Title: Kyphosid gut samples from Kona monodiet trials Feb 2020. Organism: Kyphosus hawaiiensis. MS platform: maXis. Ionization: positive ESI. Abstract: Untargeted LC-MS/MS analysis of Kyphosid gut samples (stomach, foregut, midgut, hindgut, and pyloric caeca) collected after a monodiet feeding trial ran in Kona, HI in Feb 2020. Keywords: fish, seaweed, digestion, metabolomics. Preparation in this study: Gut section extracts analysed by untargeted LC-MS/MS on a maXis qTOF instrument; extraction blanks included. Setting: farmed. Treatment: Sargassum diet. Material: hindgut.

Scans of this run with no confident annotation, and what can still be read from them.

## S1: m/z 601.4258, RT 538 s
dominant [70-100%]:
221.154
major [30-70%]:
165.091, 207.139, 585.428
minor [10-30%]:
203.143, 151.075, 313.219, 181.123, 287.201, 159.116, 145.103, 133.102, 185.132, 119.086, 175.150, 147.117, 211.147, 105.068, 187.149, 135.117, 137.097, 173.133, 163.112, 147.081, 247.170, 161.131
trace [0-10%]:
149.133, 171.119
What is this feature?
Best ion formula, uncertain: C40H57O4+. Class: Prenol lipids. Confidence 0.55.
Peak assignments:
- 287.201: C19H27O2+
- 247.170: C16H23O2+
- 221.154: C14H21O2+
- 203.143: C14H19O+
- 187.149: C14H19+
- 185.132: C14H17+
- 181.123: C11H17O2+
- 173.133: C13H17+
- 165.091: C10H13O2+
- 163.112: C11H15O+
- 159.116: C12H15+
- 151.075: C9H11O2+
- 149.133: C11H17+
- 147.117: C11H15+
- 147.081: C10H11O+
- 137.097: C9H13O+
- 135.117: C10H15+
- 133.102: C10H13+
- 119.086: C9H11+

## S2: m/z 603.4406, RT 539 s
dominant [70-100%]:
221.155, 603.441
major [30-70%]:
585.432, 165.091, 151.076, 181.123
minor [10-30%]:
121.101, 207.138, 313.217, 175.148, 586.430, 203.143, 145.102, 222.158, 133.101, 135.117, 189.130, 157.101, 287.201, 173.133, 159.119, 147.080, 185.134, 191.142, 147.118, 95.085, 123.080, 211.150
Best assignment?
Best ion formula, uncertain: C40H59O4+. Confidence 0.89.
Peak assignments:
- 603.441: C40H59O4+ precursor
- 585.432: C40H57O3+ loss of H2O
- 313.217: C21H29O2+
- 287.201: C19H27O2+
- 207.138: C13H19O2+
- 203.143: C14H19O+
- 181.123: C11H17O2+
- 175.148: C13H19+
- 173.133: C13H17+
- 165.091: C10H13O2+
- 157.101: C12H13+
- 151.076: C9H11O2+
- 147.118: C11H15+
- 147.080: C10H11O+
- 145.102: C11H13+
- 135.117: C10H15+
- 133.101: C10H13+
- 123.080: C8H11O+
- 121.101: C9H13+
- 95.085: C7H11+

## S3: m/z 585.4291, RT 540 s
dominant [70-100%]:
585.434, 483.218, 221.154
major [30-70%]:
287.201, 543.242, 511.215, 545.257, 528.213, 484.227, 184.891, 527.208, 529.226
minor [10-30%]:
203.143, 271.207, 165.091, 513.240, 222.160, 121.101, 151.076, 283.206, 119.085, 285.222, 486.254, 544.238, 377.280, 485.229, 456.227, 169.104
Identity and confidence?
Fragments with one fitting formula: 121.101 C9H13+, 119.085 C9H11+.

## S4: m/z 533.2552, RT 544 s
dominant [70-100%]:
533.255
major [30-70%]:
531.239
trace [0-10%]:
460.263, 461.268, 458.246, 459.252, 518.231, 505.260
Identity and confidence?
Ranked ion formulas (unconfirmed): C32H37O7+ (score 0.88, explains 82%). Under C32H37O7+: fragments: 505.260 C31H37O6+, 461.268 C30H37O4+, 459.252 C30H35O4+.

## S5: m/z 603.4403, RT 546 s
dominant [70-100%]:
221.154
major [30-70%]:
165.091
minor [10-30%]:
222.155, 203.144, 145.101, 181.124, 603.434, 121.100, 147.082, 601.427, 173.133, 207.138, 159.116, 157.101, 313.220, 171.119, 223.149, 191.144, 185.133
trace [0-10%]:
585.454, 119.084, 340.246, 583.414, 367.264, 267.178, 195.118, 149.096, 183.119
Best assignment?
Best ion formula, uncertain: C40H59O4+. A better scan would help confirm this. Confidence 0.78.
Peak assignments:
- 367.264: C25H35O2+
- 223.149: C17H19+
- 221.154: C14H21O2+
- 207.138: C13H19O2+
- 203.144: C14H19O+
- 185.133: C14H17+
- 173.133: C13H17+
- 165.091: C10H13O2+
- 159.116: C12H15+
- 157.101: C12H13+
- 149.096: C10H13O+
- 145.101: C11H13+

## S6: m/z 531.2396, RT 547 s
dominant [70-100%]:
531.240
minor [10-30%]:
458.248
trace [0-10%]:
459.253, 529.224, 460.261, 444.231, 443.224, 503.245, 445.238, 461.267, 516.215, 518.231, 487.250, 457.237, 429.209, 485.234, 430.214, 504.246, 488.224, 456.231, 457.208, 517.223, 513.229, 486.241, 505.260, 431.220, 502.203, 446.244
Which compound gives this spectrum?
Best ion formula, uncertain: C33H31N4O3+. Confidence 0.58.
Peak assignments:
- 531.240: C33H31N4O3+ precursor
- 518.231: C32H30N4O3+•
- 517.223: C32H29N4O3+ loss of CH2
- 516.215: C32H28N4O3+•
- 513.229: C33H29N4O2+ loss of H2O
- 503.245: C32H31N4O2+ loss of CO
- 487.250: C32H31N4O+ loss of CO2
- 485.234: C32H29N4O+ loss of CH2O2
- 459.253: C31H31N4+ loss of C2O3
- 458.248: C31H30N4+•
- 457.237: C31H29N4+ loss of C2H2O3
- 445.238: C30H29N4+ loss of C3H2O3
- 443.224: C30H27N4+ loss of C3H4O3
Chance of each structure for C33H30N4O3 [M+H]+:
- C=Cc1c(C)c2cc3nc(c4c5[nH]c(cc6nc(cc1[nH]2)C(C)=C6CC)c(C)c5C(=O)OC4=O)C(C=CC)=C3C (in silico) (0.16)
- not listed (0.84)

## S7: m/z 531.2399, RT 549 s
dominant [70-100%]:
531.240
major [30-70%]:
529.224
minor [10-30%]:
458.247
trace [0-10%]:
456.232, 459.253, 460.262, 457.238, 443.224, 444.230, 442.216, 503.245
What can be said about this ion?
Best ion formula, uncertain: C33H31N4O3+.

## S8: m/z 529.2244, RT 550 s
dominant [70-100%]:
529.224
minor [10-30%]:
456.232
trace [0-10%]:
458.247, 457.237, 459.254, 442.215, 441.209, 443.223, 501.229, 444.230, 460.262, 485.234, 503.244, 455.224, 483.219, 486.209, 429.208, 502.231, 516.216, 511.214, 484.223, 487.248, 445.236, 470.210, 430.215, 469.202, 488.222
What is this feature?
Mass differences fit CO to 501.229, CO2 to 485.234, C3H2O3 to 443.223.

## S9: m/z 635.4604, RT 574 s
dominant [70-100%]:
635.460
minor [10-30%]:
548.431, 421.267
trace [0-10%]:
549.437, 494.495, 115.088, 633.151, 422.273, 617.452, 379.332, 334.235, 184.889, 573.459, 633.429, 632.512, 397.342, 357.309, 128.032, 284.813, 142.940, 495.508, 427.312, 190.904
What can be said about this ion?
C34H64N2NaO7+; most likely C34H64N2O7 as [M+Na]+. No structure assigned. A better scan would help confirm this. Confidence 0.87.
Peak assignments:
- 635.460: C34H64N2NaO7+ precursor
- 617.452: C34H62N2NaO6+ loss of H2O
- 573.459: C33H62N2NaO4+ loss of CH2O3
- 494.495: C32H64NO2+
- 427.312: C21H44N2NaO5+
- 421.267: C21H38N2NaO5+
- 334.235: C18H33NNaO3+
- 128.032: C3H7NNaO3+
Chance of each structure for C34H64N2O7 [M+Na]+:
- CC(C)CCCCCCCCCCC(CC(=O)NCC(=O)NC(CO)C(=O)O)OC(=O)CCCCCCCCCC(C)C (in silico) (0.06)
- CCCCCCCCCCCCC(=O)OC(CCCCCCCC)CCCCCCC(=O)NCC(=O)NC(CO)C(=O)O (0.05)
- CC(C)CCCCCCCCCCC(=O)OC(CCCCCCCCCC(C)C)CC(=O)NCC(=O)NC(CO)C(=O)O (in silico) (0.03)
- CCCCCCCCCCCCCC(=O)OC(CCCCCCC)CCCCCCC(=O)NCC(=O)NC(CO)C(=O)O (0.03)
- not listed (0.83)

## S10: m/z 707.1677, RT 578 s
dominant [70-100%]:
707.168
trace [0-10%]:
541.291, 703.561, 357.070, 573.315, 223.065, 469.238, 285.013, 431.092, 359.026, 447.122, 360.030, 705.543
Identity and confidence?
Reads as siloxane background ion. A better scan would help confirm this. Confidence 0.83.

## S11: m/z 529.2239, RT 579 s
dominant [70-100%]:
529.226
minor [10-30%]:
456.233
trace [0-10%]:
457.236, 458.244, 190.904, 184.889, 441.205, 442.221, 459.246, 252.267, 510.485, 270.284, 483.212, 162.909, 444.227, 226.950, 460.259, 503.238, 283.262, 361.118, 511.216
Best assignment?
No annotation.

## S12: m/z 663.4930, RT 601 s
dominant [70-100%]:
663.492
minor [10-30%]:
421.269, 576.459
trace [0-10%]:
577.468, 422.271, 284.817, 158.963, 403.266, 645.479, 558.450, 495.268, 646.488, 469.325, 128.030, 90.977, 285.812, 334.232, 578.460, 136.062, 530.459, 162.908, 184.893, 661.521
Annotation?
[M+Na]+ of C36H68N2O7; a weak lead is Topostin D (D640), CCCCCCCCCCCCCC(CC(=O)NCC(=O)NC(CO)C(=O)O)OC(=O)CCCCCCCCCCCC(C)C or something close to it. Confidence 0.52.
Peak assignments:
- 663.492: C36H68N2NaO7+ precursor
- 646.488: C36H67N2NaO6+•
- 645.479: C36H66N2NaO6+ loss of H2O
- 530.459: C34H60NO3+
- 421.269: C21H38N2NaO5+
- 403.266: C19H40NaO7+
Chance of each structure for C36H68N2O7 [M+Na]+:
- CC(C)CCCCCCCCCCCC(=O)OC(CCCCCCCCCCC(C)C)CC(=O)NCC(=O)NC(CO)C(=O)O (0.30)
- Topostin D (D640), CCCCCCCCCCCCCC(CC(=O)NCC(=O)NC(CO)C(=O)O)OC(=O)CCCCCCCCCCCC(C)C (0.11)
- NAGlySer 15:0/16:0, CCCCCCCCCCCCCCC(=O)OC(CCCCCCCC)CCCCCCC(=O)NCC(=O)NC(CO)C(=O)O (0.04)
- CC(C)CCCCCCCCCCCC(CC(=O)NCC(=O)NC(CO)C(=O)O)OC(=O)CCCCCCCCCCC(C)C (in silico) (0.03)
- not listed (0.52)

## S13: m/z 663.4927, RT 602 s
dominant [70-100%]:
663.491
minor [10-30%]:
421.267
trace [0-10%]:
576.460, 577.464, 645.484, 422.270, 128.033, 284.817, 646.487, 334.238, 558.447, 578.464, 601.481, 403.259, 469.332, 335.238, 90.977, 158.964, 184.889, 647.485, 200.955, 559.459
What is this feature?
[M+Na]+ of C36H68N2O7; a weak lead is Topostin D (D640), CCCCCCCCCCCCCC(CC(=O)NCC(=O)NC(CO)C(=O)O)OC(=O)CCCCCCCCCCCC(C)C or something close to it. Class: Carboxylic acids and derivatives. Confidence 0.52.
Peak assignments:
- 663.491: C36H68N2NaO7+ precursor
- 645.484: C36H66N2NaO6+ loss of H2O
- 559.459: C32H63O7+
- 558.447: C33H61NNaO4+
- 421.267: C21H38N2NaO5+
- 403.259: C21H36N2NaO4+
- 335.238: C24H31O+
- 334.238: C20H32NO3+
- 128.033: C3H7NNaO3+
Chance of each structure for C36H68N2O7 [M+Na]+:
- CC(C)CCCCCCCCCCCC(=O)OC(CCCCCCCCCCC(C)C)CC(=O)NCC(=O)NC(CO)C(=O)O (0.30)
- Topostin D (D640), CCCCCCCCCCCCCC(CC(=O)NCC(=O)NC(CO)C(=O)O)OC(=O)CCCCCCCCCCCC(C)C (0.11)
- NAGlySer 15:0/16:0, CCCCCCCCCCCCCCC(=O)OC(CCCCCCCC)CCCCCCC(=O)NCC(=O)NC(CO)C(=O)O (0.04)
- CC(C)CCCCCCCCCCCC(CC(=O)NCC(=O)NC(CO)C(=O)O)OC(=O)CCCCCCCCCCC(C)C (in silico) (0.03)
- not listed (0.52)

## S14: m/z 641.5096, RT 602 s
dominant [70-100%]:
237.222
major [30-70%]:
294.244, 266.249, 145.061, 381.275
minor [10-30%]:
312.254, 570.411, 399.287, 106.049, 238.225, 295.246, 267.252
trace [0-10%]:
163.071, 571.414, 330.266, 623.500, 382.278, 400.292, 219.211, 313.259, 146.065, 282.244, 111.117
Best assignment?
C36H69N2O7+; most likely C36H68N2O7 as [M+H]+. No structure assigned. Confidence 0.99.
Peak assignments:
- 623.500: C36H67N2O6+ loss of H2O
- 399.287: C21H39N2O5+
- 381.275: C21H37N2O4+
- 330.266: C18H36NO4+
- 312.254: C18H34NO3+
- 294.244: C18H32NO2+
- 282.244: C17H32NO2+
- 237.222: C16H29O+
- 219.211: C16H27+
- 163.071: C5H11N2O4+
- 145.061: C5H9N2O3+
- 111.117: C8H15+
- 106.049: C3H8NO3+
Chance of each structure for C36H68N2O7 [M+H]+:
- Topostin D (D640), CCCCCCCCCCCCCC(CC(=O)NCC(=O)NC(CO)C(=O)O)OC(=O)CCCCCCCCCCCC(C)C (0.21)
- CC(C)CCCCCCCCCCCC(=O)OC(CCCCCCCCCCC(C)C)CC(=O)NCC(=O)NC(CO)C(=O)O (0.20)
- NAGlySer 15:0/16:0, CCCCCCCCCCCCCCC(=O)OC(CCCCCCCC)CCCCCCC(=O)NCC(=O)NC(CO)C(=O)O (0.13)
- not listed (0.46)

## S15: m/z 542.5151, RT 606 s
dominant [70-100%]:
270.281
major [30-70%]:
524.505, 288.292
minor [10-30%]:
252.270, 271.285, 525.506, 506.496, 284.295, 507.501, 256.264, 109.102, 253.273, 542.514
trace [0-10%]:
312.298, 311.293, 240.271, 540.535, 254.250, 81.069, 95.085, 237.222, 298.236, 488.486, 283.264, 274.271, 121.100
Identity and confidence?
The ion is C33H68NO4+. A better scan would help confirm this.

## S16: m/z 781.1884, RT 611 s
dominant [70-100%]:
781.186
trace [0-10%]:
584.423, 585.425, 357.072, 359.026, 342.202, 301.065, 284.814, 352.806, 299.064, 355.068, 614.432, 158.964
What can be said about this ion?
Reads as siloxane background ion. A better scan would help confirm this. Confidence 0.91.

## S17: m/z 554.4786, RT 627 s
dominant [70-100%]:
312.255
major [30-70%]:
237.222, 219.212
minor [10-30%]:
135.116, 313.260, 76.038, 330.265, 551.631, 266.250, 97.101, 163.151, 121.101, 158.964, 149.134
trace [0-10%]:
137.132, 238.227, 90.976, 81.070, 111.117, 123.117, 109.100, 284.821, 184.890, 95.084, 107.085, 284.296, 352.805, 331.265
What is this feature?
[M+H]+ of C33H63NO5; a weak lead is CC(C)CCCCCCCCCCCC(=O)OC(CCCCCCCCCCC(C)C)CC(=O)NCC(=O)O or something close to it. Confidence 0.52.
Peak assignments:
- 330.265: C18H36NO4+
- 312.255: C18H34NO3+
- 284.296: C18H38NO+
- 237.222: C16H29O+
- 137.132: C10H17+
- 135.116: C10H15+
- 123.117: C9H15+
- 121.101: C9H13+
- 111.117: C8H15+
- 107.085: C8H11+
- 97.101: C7H13+
- 81.070: C6H9+
Chance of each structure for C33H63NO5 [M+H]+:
- CC(C)CCCCCCCCCCCC(=O)OC(CCCCCCCCCCC(C)C)CC(=O)NCC(=O)O (0.11)
- Topostin B-553, CCCCCCCCCCCCCC(CC(=O)NCC(=O)O)OC(=O)CCCCCCCCCCCC(C)C (0.08)
- not listed (0.81)

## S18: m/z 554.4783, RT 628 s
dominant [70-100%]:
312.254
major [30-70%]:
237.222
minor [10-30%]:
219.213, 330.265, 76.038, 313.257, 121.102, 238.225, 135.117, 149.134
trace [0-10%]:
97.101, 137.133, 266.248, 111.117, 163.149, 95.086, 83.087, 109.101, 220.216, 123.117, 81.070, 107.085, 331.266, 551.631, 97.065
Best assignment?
[M+H]+ of C33H63NO5; a weak lead is CC(C)CCCCCCCCCCCC(=O)OC(CCCCCCCCCCC(C)C)CC(=O)NCC(=O)O or something close to it. Confidence 0.52.
Peak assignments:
- 330.265: C18H36NO4+
- 312.254: C18H34NO3+
- 266.248: C17H32NO+
- 237.222: C16H29O+
- 137.133: C10H17+
- 135.117: C10H15+
- 123.117: C9H15+
- 121.102: C9H13+
- 111.117: C8H15+
- 109.101: C8H13+
- 107.085: C8H11+
- 97.101: C7H13+
- 97.065: C6H9O+
- 95.086: C7H11+
- 81.070: C6H9+
- 76.038: C2H6NO2+
Chance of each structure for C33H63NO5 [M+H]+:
- CC(C)CCCCCCCCCCCC(=O)OC(CCCCCCCCCCC(C)C)CC(=O)NCC(=O)O (0.11)
- Topostin B-553, CCCCCCCCCCCCCC(CC(=O)NCC(=O)O)OC(=O)CCCCCCCCCCCC(C)C (0.08)
- not listed (0.81)

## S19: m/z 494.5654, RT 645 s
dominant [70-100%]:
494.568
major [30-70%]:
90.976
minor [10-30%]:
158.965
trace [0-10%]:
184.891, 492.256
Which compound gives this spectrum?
Reads as inorganic or metal-containing ion. Confidence 0.65.
